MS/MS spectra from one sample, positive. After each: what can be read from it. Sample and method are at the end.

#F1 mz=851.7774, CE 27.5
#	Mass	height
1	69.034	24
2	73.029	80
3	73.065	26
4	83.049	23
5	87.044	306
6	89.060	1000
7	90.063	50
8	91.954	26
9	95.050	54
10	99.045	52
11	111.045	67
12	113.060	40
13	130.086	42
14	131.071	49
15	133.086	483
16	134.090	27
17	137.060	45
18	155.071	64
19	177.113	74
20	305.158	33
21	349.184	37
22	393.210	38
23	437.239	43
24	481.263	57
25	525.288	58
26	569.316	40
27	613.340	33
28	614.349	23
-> Fragments with one fitting formula: 89.060 C4H9O2+, 87.044 C4H7O2+, 73.029 C3H5O2+. Commonly read as 89.060 (polyethylene glycol unit), though other structures fit. The spectrum may be mixed. Eluted at 1.2 min.

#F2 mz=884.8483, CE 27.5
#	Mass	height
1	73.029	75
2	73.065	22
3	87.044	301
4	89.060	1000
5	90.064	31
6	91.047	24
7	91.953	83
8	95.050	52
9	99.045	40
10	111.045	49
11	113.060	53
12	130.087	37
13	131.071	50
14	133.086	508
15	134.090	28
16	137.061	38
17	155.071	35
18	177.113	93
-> Fragments with one fitting formula: 89.060 C4H9O2+, 87.044 C4H7O2+, 73.029 C3H5O2+. Commonly read as 89.060 (polyethylene glycol unit), though other structures fit. The spectrum may be mixed. Eluted at 1.2 min.

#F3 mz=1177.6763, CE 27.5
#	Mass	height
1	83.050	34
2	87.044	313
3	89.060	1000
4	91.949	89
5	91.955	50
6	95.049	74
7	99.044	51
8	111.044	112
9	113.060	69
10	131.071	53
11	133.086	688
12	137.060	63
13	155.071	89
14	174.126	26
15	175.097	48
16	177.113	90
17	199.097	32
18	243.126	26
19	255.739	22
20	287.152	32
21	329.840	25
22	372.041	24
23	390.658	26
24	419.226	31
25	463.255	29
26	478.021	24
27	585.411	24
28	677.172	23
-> Fragments with one fitting formula: 89.060 C4H9O2+, 87.044 C4H7O2+. Commonly read as 89.060 (polyethylene glycol unit), though other structures fit. Eluted at 1.2 min.

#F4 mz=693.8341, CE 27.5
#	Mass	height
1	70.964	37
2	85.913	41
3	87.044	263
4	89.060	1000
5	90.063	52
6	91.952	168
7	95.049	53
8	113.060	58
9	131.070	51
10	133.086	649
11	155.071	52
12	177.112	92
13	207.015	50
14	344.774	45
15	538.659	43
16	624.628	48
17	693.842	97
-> Fragments with one fitting formula: 89.060 C4H9O2+, 87.044 C4H7O2+. Commonly read as 89.060 (polyethylene glycol unit), though other structures fit. Eluted at 1.4 min.

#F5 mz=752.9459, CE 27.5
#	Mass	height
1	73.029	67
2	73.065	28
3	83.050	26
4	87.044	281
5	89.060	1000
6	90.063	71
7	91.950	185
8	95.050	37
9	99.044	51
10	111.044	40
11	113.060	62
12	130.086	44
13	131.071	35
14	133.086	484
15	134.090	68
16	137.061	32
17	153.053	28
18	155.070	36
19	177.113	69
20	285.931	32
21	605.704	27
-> Fragments with one fitting formula: 89.060 C4H9O2+, 87.044 C4H7O2+, 73.029 C3H5O2+. Commonly read as 89.060 (polyethylene glycol unit), though other structures fit. Eluted at 1.5 min.

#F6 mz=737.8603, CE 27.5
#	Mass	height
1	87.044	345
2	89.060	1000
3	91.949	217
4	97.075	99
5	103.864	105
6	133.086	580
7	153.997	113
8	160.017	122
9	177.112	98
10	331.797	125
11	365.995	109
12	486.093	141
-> Fragments with one fitting formula: 89.060 C4H9O2+, 87.044 C4H7O2+. Commonly read as 89.060 (polyethylene glycol unit), though other structures fit. The spectrum may be mixed. Eluted at 1.5 min.

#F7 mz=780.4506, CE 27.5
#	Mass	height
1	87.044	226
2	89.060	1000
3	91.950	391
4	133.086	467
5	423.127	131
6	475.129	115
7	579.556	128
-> Fragments with one fitting formula: 89.060 C4H9O2+, 87.044 C4H7O2+. Commonly read as 89.060 (polyethylene glycol unit), though other structures fit. Eluted at 1.5 min.

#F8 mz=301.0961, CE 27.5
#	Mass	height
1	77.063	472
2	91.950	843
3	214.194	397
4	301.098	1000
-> Tentative composition C14H18N2NaO2S+. Another ion of the same compound would help confirm this. Much of the strong signal is not assigned to this ion. Eluted at 1.8 min.

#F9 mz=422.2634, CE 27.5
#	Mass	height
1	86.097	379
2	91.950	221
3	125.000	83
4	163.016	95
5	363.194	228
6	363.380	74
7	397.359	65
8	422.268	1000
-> Mass differences fit C3H9N to 363.194. Fragments with one fitting formula: 86.097 C5H12N+. Commonly read as 86.097 (leucine or isoleucine immonium), though other structures fit. Eluted at 1.9 min.

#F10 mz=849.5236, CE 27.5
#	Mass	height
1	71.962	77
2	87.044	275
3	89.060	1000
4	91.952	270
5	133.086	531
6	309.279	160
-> Fragments with one fitting formula: 89.060 C4H9O2+, 87.044 C4H7O2+. Commonly read as 89.060 (polyethylene glycol unit), though other structures fit. Eluted at 2.2 min.

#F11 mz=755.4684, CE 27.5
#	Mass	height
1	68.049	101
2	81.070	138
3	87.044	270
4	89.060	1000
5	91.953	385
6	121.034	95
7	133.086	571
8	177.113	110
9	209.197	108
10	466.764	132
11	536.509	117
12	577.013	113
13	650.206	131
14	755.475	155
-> Fragments with one fitting formula: 89.060 C4H9O2+, 87.044 C4H7O2+. Commonly read as 89.060 (polyethylene glycol unit), though other structures fit. Eluted at 2.3 min.

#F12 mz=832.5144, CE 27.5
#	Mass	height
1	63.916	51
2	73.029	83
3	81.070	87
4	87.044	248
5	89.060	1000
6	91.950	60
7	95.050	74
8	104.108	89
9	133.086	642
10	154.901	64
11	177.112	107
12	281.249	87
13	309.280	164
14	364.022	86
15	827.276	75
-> Fragments with one fitting formula: 104.108 C5H14NO+, 89.060 C4H9O2+, 87.044 C4H7O2+, 81.070 C6H9+, 73.029 C3H5O2+. Commonly read as 89.060 (polyethylene glycol unit), though other structures fit. Eluted at 2.4 min.

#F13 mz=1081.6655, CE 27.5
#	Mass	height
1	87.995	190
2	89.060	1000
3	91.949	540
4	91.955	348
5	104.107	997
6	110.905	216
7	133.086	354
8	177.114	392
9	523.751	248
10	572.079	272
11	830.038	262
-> Fragments with one fitting formula: 104.107 C5H14NO+, 89.060 C4H9O2+. Commonly read as 104.107 (choline), 89.060 (polyethylene glycol unit), though other structures fit. Eluted at 2.4 min.

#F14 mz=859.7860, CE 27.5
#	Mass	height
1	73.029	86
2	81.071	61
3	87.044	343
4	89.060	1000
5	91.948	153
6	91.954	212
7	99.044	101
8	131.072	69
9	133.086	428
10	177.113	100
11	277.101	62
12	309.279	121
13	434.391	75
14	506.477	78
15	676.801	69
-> Fragments with one fitting formula: 89.060 C4H9O2+, 87.044 C4H7O2+, 81.071 C6H9+, 73.029 C3H5O2+. Commonly read as 89.060 (polyethylene glycol unit), though other structures fit. Eluted at 2.4 min.

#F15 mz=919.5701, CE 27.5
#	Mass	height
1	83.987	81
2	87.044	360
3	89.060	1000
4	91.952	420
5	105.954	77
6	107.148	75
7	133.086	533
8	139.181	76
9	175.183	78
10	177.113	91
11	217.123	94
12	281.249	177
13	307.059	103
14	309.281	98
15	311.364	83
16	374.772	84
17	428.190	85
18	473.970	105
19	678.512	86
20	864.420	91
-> Fragments with one fitting formula: 89.060 C4H9O2+, 87.044 C4H7O2+. Commonly read as 89.060 (polyethylene glycol unit), though other structures fit. Eluted at 2.4 min.

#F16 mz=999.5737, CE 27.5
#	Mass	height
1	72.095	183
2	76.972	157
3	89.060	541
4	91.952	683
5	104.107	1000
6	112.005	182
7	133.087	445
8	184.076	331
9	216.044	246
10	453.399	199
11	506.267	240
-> Fragments with one fitting formula: 104.107 C5H14NO+, 89.060 C4H9O2+. Commonly read as 104.107 (choline), 89.060 (polyethylene glycol unit), though other structures fit. Eluted at 2.4 min.

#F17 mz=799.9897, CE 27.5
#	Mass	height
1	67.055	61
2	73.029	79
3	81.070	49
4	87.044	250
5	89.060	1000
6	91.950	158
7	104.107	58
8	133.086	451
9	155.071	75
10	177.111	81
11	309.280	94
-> Fragments with one fitting formula: 104.107 C5H14NO+, 89.060 C4H9O2+, 87.044 C4H7O2+, 73.029 C3H5O2+, 67.055 C5H7+. Commonly read as 89.060 (polyethylene glycol unit), though other structures fit. Eluted at 2.5 min.

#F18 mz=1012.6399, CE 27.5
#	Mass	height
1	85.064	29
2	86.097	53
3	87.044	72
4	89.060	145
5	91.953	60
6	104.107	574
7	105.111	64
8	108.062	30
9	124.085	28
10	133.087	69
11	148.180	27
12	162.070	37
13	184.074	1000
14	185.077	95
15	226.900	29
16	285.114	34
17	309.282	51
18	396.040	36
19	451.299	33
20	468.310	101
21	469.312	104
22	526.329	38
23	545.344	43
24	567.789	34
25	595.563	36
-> Fragments with one fitting formula: 104.107 C5H14NO+, 89.060 C4H9O2+, 87.044 C4H7O2+, 86.097 C5H12N+. Commonly read as 104.107 (choline), though other structures fit. Eluted at 2.5 min.

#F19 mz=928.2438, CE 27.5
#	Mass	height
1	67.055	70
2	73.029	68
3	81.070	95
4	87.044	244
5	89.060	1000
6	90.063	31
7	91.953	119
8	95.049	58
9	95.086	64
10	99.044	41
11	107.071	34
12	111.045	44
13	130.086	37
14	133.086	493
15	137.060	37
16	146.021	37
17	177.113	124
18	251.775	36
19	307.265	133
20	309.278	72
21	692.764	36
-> Fragments with one fitting formula: 95.086 C7H11+, 89.060 C4H9O2+, 87.044 C4H7O2+, 81.070 C6H9+, 73.029 C3H5O2+, 67.055 C5H7+. Commonly read as 89.060 (polyethylene glycol unit), though other structures fit. Eluted at 2.5 min.

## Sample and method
Organism or sample type: Mus musculus
Instrument: Thermo Q Exactive Orbitrap
This injection: medium: linoleic acid-enriched diet; material: blood plasma; treatment: dimethyl fumarate; sample source: Plasma; chromatography: Reversed phase; Thermo Acclaim C30 (150 x 2.1mm,3um)
Study: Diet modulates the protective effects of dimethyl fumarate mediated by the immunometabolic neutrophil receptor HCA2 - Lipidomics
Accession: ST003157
